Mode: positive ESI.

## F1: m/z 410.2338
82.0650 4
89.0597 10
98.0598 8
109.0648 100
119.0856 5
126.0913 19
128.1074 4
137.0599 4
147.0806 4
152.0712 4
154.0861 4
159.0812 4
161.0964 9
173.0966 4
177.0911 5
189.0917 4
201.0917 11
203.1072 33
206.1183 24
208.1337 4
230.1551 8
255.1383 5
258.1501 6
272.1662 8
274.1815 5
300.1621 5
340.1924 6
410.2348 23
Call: Ion formula probably C25H32NO4+. RT = 589 s.
Peaks:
98.0598 C5H8NO+
109.0648 C7H9O+
119.0856 C9H11+
126.0913 C7H12NO+
137.0599 C8H9O2+
152.0712 C8H10NO2+
154.0861 C8H12NO2+
159.0812 C11H11O+
161.0964 C11H13O+
177.0911 C11H13O2+
189.0917 C12H13O2+
201.0917 C13H13O2+
203.1072 C13H15O2+
206.1183 C12H16NO2+
208.1337 C12H18NO2+
255.1383 C17H19O2+
410.2348 C25H32NO4+ precursor

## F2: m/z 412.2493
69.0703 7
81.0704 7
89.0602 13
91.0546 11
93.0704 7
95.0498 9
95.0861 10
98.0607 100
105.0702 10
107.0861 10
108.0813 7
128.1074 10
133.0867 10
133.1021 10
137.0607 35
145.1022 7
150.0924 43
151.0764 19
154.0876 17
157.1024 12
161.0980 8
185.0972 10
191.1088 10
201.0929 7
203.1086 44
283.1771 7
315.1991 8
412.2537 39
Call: Ion formula probably C25H34NO4+. May be an in-source fragment. RT = 574 s

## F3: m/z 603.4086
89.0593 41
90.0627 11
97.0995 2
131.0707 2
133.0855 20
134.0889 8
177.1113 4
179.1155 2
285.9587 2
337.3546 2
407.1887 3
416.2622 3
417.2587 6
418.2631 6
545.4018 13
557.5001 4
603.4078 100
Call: C30H60NaO10+; most likely C30H60O10 as [M+Na]+. No structure assigned. This ion alone may not settle the call. RT = 672 s.
Peaks:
89.0593 C4H9O2+
131.0707 C6H11O3+
133.0855 C6H13O3+
177.1113 C8H17O4+
407.1887 C16H32NaO10+
545.4018 C28H58NaO8+ (C2H2O2 lost)
603.4078 C30H60NaO10+ precursor

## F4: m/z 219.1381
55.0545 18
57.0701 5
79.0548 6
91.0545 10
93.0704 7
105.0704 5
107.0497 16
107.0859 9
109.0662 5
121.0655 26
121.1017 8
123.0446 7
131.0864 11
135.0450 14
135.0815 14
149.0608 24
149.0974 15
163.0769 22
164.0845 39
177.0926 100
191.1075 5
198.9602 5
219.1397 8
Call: The ion is C14H19O2+. A better scan would help confirm this. RT = 653 s

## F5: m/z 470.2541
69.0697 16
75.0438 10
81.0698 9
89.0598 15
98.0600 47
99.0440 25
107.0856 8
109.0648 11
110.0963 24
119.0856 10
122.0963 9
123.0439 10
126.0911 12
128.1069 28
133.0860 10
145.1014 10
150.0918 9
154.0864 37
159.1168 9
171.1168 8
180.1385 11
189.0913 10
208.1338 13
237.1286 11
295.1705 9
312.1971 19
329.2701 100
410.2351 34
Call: The ion is C27H36NO6+. RT = 576 s.
Peaks:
69.0697 C5H9+
75.0438 C3H7O2+
81.0698 C6H9+
98.0600 C5H8NO+
99.0440 C5H7O2+
107.0856 C8H11+
109.0648 C7H9O+
110.0963 C7H12N+
119.0856 C9H11+
122.0963 C8H12N+
123.0439 C7H7O2+
126.0911 C7H12NO+
128.1069 C7H14NO+
145.1014 C11H13+
150.0918 C9H12NO+
154.0864 C8H12NO2+
159.1168 C12H15+
171.1168 C13H15+
180.1385 C11H18NO+
189.0913 C12H13O2+
208.1338 C12H18NO2+

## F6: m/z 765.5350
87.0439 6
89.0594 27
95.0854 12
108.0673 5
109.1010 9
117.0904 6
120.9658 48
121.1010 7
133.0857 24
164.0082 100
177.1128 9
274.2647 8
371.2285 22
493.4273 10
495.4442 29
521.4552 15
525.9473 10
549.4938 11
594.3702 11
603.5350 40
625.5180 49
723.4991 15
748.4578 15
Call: Ion formula probably C38H78NaO13+. This ion alone may not settle the call. RT = 701 s

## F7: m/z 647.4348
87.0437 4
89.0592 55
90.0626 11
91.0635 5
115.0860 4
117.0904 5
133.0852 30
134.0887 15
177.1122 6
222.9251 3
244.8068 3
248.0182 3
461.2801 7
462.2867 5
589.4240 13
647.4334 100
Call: C32H64NaO11+; most likely C32H64O11 as [M+Na]+. No structure assigned. This ion alone may not settle the call. RT = 672 s.
Peaks:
87.0437 C4H7O2+
89.0592 C4H9O2+
117.0904 C6H13O2+
133.0852 C6H13O3+
177.1122 C8H17O4+
647.4334 C32H64NaO11+ precursor

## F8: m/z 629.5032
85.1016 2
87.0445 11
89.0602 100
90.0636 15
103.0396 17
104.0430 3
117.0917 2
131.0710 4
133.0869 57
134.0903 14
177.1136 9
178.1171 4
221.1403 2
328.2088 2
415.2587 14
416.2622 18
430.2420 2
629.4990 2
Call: Ion formula probably C32H70NO10+. What was isolated is the M+1 isotope of that ion. RT = 660 s

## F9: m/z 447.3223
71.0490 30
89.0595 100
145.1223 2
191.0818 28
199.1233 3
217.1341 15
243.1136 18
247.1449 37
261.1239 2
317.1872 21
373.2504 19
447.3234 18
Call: Ion formula probably C26H43N2O4+. RT = 682 s.
Peaks:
71.0490 C4H7O+
191.0818 C10H11N2O2+
217.1341 C13H17N2O+
243.1136 C14H15N2O2+
247.1449 C14H19N2O2+
317.1872 C18H25N2O3+
447.3234 C26H43N2O4+ precursor

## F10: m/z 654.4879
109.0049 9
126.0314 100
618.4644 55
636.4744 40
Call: C37H69NO6P+; most likely C37H68NO6P as [M+H]+. No structure assigned. RT = 623 s.
Ranked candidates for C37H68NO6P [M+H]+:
14% CC(CCC(O)C(O)C(O)COP(=O)(O)CCN)C1CCC2(C)C1CCC1(C)C2CCC2C3(C)CCCC(C)(C)C3CCC21C (in silico)
86% something else
Peaks:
109.0049 C2H6O3P+
126.0314 C2H9NO3P+
618.4644 C37H65NO4P+ (2 H2O lost)
636.4744 C37H67NO5P+ (H2O lost)

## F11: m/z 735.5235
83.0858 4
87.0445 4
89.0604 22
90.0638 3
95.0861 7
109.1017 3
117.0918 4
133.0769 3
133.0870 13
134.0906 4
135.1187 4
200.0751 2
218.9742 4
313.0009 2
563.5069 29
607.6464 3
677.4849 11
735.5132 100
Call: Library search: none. No formula scored well. Fragments with one fitting formula: 109.1017 C8H13+, 95.0861 C7H11+, 87.0445 C4H7O2+, 83.0858 C6H11+. RT = 677 s

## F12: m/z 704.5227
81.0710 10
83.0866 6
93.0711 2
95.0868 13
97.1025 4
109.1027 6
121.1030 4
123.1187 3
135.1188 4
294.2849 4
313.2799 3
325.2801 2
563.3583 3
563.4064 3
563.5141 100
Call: The ion is C38H75NO8P+. RT = 644 s

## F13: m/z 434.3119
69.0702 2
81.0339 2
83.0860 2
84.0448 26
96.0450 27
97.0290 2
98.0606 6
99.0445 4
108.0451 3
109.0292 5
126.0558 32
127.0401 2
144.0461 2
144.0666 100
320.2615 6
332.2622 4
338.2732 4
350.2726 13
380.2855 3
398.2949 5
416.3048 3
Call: The ion is C22H44NO7+. This ion alone may not settle the call. RT = 580 s

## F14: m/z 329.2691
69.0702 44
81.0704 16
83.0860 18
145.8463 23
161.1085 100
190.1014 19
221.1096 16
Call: Ion formula probably C19H37O4+. This ion alone may not settle the call. RT = 575 s

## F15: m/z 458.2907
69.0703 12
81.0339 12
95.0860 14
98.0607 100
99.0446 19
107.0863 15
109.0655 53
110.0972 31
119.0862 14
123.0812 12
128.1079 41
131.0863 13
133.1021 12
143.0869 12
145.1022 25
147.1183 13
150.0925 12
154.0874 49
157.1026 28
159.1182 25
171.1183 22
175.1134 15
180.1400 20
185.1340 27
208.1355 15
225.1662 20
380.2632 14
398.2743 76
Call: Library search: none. No formula scored well. Fragments with one fitting formula: 119.0862 C9H11+, 99.0446 C5H7O2+, 98.0607 C5H8NO+, 95.0860 C7H11+, 81.0339 C5H5O+, 69.0703 C5H9+. RT = 575 s

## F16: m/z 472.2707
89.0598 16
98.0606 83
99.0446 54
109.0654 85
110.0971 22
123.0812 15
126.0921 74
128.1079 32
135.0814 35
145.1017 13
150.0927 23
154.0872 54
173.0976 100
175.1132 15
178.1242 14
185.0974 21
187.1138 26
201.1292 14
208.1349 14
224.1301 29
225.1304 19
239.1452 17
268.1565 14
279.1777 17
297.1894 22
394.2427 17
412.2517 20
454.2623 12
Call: Ion formula probably C22H43NNaO6S+. This ion alone may not settle the call. RT = 615 s.
Peaks:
98.0606 C5H8NO+
99.0446 C5H7O2+
109.0654 C7H9O+
110.0971 C7H12N+
123.0812 C8H11O+
126.0921 C7H12NO+
128.1079 C7H14NO+
135.0814 C9H11O+
145.1017 C11H13+
154.0872 C8H12NO2+
185.0974 C8H18NaOS+
225.1304 C13H21OS+
297.1894 C17H29O2S+
412.2517 C22H38NO4S+ (H5NaO2 lost)

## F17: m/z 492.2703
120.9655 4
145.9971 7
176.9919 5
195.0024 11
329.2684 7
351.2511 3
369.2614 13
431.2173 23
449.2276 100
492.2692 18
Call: A weak lead: LPE 16:0;O, C21H44NO8P, [M+Na]+. RT = 579 s.
Peaks:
145.9971 C2H6NNaO3P+
176.9919 C3H7NaO5P+
195.0024 C3H9NaO6P+
329.2684 C19H37O4+
369.2614 C19H38NaO5+
431.2173 C19H37NaO7P+ (C2H7NO lost)
449.2276 C19H39NaO8P+ (C2H5N lost)
492.2692 C21H44NNaO8P+ precursor

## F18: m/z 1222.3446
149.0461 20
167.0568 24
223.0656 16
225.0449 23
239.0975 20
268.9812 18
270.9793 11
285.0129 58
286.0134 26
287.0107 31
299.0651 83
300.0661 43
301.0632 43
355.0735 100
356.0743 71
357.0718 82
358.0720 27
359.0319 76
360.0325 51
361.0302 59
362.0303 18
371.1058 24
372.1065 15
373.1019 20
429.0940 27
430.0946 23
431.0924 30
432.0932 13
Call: Reads as siloxane background ion. RT = 732 s

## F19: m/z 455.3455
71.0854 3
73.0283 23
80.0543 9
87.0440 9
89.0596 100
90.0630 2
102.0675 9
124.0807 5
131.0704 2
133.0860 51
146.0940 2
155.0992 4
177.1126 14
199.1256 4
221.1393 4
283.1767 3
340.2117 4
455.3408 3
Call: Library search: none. No formula scored well. Fragments with one fitting formula: 133.0860 C6H13O3+, 89.0596 C4H9O2+, 87.0440 C4H7O2+, 73.0283 C3H5O2+. Commonly read as 133.0860 (polyethylene glycol unit), 89.0596 (polyethylene glycol unit), though other structures fit. RT = 676 s

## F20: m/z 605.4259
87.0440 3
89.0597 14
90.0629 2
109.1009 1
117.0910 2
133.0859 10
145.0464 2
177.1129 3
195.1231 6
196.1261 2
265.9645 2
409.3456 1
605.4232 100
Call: [M+Na]+ of C30H62O10; probably Polidocanol, CCCCCCCCCCCCOCCOCCOCCOCCOCCOCCOCCOCCOCCO or a near isomer. This ion alone may not settle the call. RT = 820 s.
Peaks:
87.0440 C4H7O2+
89.0597 C4H9O2+
109.1009 C8H13+
117.0910 C6H13O2+
133.0859 C6H13O3+
145.0464 C4H10NaO4+
177.1129 C8H17O4+
195.1231 C8H19O5+
605.4232 C30H62NaO10+ precursor

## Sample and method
Sample origin: Burkholderia
Instrument: Orbitrap ID-X
This injection: extract: butanol; method: Orbitrap ID-X LC-MS/MS; medium: M9
Data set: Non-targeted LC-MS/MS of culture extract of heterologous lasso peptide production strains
